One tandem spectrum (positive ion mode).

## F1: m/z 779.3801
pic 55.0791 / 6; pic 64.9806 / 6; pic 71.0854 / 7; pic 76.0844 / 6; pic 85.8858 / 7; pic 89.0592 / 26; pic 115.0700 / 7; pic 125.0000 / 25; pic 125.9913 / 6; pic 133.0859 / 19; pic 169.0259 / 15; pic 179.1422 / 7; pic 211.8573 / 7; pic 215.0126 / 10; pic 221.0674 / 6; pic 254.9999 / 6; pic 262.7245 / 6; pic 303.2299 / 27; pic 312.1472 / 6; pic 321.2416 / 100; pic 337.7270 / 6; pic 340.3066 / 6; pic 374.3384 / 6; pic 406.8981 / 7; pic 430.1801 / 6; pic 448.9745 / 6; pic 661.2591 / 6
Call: Fragments with one fitting formula: 89.0592 C4H9O2+, 71.0854 C5H11+. It comes off at 612 s.

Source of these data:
Source given for the study: environmental samples
Mass spectrometer: LTQ Orbitrap Elite
Material: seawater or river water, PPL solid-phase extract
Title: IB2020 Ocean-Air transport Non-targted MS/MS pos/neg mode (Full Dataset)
